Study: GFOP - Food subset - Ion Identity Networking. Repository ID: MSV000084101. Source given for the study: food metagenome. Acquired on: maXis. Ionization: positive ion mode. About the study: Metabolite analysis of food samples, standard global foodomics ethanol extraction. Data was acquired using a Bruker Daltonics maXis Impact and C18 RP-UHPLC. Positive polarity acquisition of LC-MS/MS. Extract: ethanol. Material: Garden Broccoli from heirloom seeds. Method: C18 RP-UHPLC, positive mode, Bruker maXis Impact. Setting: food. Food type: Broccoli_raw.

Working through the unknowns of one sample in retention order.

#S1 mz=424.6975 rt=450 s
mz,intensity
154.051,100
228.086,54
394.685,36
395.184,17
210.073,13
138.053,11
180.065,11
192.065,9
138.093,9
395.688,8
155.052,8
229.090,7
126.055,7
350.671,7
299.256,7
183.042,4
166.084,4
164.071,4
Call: Neutral losses: CH2O to 394.685. By mass alone: 138.093 C8H12NO+. No confident formula. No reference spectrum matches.

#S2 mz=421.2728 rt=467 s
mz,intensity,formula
155.010,100,C3H8O5P+
183.042,46,
98.985,28,H4O4P+
184.046,4,
Call: Best ion formula, uncertain: C21H42O6P+. Confidence 0.58.

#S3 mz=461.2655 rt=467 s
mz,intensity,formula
148.997,100,C2H7NaO4P+
313.275,96,C19H37O3+
337.272,54,C19H38NaO3+
461.265,35,C21H43NaO7P+ precursor
314.278,34,
335.258,16,C19H36NaO3+
183.042,16,
338.280,15,
155.009,14,
257.250,13,C16H33O2+
109.100,13,C8H13+
127.014,11,
95.086,10,C7H11+
98.983,10,
81.071,7,C6H9+
135.114,7,
167.003,7,
315.282,6,
93.071,6,C7H9+
336.265,6,
123.117,4,C9H15+
239.233,4,
Call: Ion C21H43NaO7P+, likely [M+Na]+ of C21H43O7P; structure open. Confidence 0.85.
Possible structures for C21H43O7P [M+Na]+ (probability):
CCCCCCCCCCCCCCCC(=O)OCC(O)COP(=O)(O)OCC (28%)
CCCCCCCCCCCCCCCC(=O)OCC(O)COP(=O)(OC)OC (26%)
other (46%)

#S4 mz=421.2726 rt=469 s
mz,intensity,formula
155.011,100,C3H8O5P+
183.042,56,C5H12O5P+
98.984,33,H4O4P+
Call: Best ion formula, uncertain: C21H42O6P+. Confidence 0.58.

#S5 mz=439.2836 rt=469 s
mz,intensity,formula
313.274,100,C19H37O3+
314.279,21,
127.015,10,C2H8O4P+
155.010,9,C3H8O5P+
257.246,7,C16H33O2+
183.041,6,C5H12O5P+
98.984,6,H4O4P+
Call: Tentatively CCCCCCCCCCCCCCCC(=O)OCC(O)COP(=O)(O)OCC or a related isomer (C21H43O7P, [M+H]+). Likely class: Glycerophospholipids. Confidence 0.67.
Possible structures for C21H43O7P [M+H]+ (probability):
CCCCCCCCCCCCCCCC(=O)OCC(O)COP(=O)(O)OCC (67%)
CCCCCCCCCCCCCCCC(=O)OCC(O)COP(=O)(OC)OC (7%)
other (26%)

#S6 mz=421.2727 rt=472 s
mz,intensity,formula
155.010,100,C3H8O5P+
183.041,54,C5H12O5P+
98.985,33,H4O4P+
Call: Best ion formula, uncertain: C21H42O6P+. Confidence 0.58.

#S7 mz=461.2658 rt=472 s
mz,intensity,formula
461.266,100,C21H43NaO7P+ precursor
148.998,31,C2H7NaO4P+
313.275,30,C19H37O3+
337.276,11,
223.034,10,
314.277,10,
353.269,8,
443.255,6,C21H41NaO6P+ (H2O lost)
155.013,3,
354.269,3,
127.017,3,
176.993,3,
335.260,3,
95.087,2,
415.222,2,C19H37NaO6P+ (C2H6O lost)
109.103,2,
123.115,2,
338.280,2,
218.993,2,
98.986,2,
167.008,2,C2H9NaO5P+
257.245,2,C16H33O2+
Call: Tentatively CCCCCCCCCCCCCCCC(=O)OCC(O)COP(=O)(O)OCC or a related isomer (C21H43O7P, [M+Na]+). Confidence 0.67.
Possible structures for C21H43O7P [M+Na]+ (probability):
CCCCCCCCCCCCCCCC(=O)OCC(O)COP(=O)(O)OCC (67%)
other (33%)

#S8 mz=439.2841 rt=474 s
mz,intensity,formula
313.274,100,C19H37O3+
155.010,47,C3H8O5P+
183.041,37,C5H12O5P+
98.984,20,H4O4P+
127.016,20,C2H8O4P+
314.277,19,
201.052,10,
Call: Tentatively CCCCCCCCCCCCCCCC(=O)OCC(O)COP(=O)(O)OCC or a related isomer (C21H43O7P, [M+H]+). Likely class: Glycerophospholipids. Confidence 0.69.
Possible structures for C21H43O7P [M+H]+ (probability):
CCCCCCCCCCCCCCCC(=O)OCC(O)COP(=O)(O)OCC (69%)
CCCCCCCCCCCCCCCC(=O)OCC(O)COP(=O)(OC)OC (7%)
other (24%)

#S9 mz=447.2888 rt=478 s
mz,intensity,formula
155.011,100,C3H8O5P+
183.042,56,
98.984,25,H4O4P+
444.339,5,
Call: Best ion formula, uncertain: C23H44O6P+. This ion alone may not settle the call. Confidence 0.61.

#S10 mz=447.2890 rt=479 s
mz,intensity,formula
155.011,100,C3H8O5P+
183.042,75,
98.984,23,H4O4P+
156.015,5,
Call: Best ion formula, uncertain: C23H44O6P+. This ion alone may not settle the call. Confidence 0.53.

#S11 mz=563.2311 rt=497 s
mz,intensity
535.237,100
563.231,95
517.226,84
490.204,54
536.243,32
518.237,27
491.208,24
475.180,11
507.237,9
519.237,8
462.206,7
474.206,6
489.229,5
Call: Neutral losses: CO to 535.237, CH2O2 to 517.226. Formula candidates: C23H40NaO14+ 0.08. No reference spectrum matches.

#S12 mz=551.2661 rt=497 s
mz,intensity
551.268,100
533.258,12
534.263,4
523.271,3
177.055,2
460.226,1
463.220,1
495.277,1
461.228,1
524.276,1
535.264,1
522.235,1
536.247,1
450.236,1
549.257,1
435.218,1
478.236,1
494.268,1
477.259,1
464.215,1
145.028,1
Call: Neutral losses: H2O to 533.258, CO to 523.271. No confident formula. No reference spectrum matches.

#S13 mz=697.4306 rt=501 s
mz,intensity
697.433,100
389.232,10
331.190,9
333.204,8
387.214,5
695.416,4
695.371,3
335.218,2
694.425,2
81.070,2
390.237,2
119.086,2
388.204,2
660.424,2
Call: By mass alone: 119.086 C9H11+, 81.070 C6H9+. Formula candidates: C41H61O9+ 0.12. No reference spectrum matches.

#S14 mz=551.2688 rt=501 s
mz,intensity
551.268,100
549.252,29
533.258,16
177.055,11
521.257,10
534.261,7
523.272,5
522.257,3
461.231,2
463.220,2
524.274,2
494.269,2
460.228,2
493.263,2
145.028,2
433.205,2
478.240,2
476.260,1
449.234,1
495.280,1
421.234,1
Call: Neutral losses: H2O to 533.258, CO to 523.272, CH2O to 521.257. Formula candidates: C30H39N4O4S+ 0.12. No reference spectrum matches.

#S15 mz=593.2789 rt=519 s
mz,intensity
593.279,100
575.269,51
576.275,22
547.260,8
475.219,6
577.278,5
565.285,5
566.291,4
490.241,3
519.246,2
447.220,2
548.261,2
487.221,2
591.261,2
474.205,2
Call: Neutral losses: H2O to 575.269, CO to 565.285. No confident formula. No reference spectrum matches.

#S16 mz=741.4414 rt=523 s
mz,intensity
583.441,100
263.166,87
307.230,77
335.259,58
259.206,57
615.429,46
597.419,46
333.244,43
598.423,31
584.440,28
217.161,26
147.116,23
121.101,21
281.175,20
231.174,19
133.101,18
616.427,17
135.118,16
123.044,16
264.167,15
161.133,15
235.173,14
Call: By mass alone: 161.133 C12H17+, 135.118 C10H15+. No confident formula. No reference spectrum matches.

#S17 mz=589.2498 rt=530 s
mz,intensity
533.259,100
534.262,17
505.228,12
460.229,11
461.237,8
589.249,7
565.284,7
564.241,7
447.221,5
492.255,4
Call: Formula candidates: C27H41O14+ 0.24. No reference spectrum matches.

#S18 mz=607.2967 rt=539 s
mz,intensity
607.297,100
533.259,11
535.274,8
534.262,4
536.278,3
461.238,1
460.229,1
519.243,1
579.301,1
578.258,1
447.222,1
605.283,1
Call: Formula candidates: C28H47O14+ 0.27. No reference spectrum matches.

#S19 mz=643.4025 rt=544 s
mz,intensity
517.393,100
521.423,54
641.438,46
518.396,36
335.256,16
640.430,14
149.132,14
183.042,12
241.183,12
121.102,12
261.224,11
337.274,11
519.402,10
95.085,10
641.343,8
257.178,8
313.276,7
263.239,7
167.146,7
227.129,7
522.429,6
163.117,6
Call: By mass alone: 121.102 C9H13+. No confident formula. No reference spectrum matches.

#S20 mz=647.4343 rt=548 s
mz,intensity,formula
521.423,100,C32H57O5+
522.427,33,
149.132,11,C11H17+
337.277,9,
227.130,9,
241.182,9,
167.145,8,
183.041,7,C5H12O5P+
135.116,5,C10H15+
523.431,5,
263.237,4,C18H31O+
633.307,4,
Call: Ion C34H64O9P+, likely [M+H]+ of C34H63O9P; structure open. Confidence 0.73.
Possible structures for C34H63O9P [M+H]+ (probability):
CCCCCC=CCC=CCCCCCCCC(=O)OC(COC(=O)CCCCCCCCCCO)COP(=O)(O)OCC (in silico) (11%)
CCCCCC=CCC=CCCCCCCCC(=O)OCC(COP(=O)(O)OCC)OC(=O)CCCCCCCCCCO (in silico) (5%)
other (84%)

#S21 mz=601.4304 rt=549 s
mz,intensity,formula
221.155,100,C14H21O2+
165.091,54,C10H13O2+
203.144,25,C14H19O+
340.243,22,
222.159,16,
352.240,15,
145.101,15,C11H13+
440.296,14,
159.117,13,C12H15+
119.085,12,C9H11+
601.432,12,
121.102,12,C9H13+
181.123,11,C11H17O2+
287.202,11,C19H27O2+
133.101,10,C10H13+
151.075,10,C9H11O2+
299.203,10,C20H27O2+
521.362,9,C34H49O4+ (C6H8 lost)
247.172,8,
163.113,8,
157.104,8,
427.287,8,C27H39O4+
Call: Best ion formula, uncertain: C40H57O4+. Confidence 0.79.

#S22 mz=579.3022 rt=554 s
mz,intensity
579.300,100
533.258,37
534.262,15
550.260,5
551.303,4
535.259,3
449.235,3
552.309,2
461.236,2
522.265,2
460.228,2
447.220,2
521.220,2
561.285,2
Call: Neutral losses: CO to 551.303, C2H6O to 533.258. No confident formula. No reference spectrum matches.
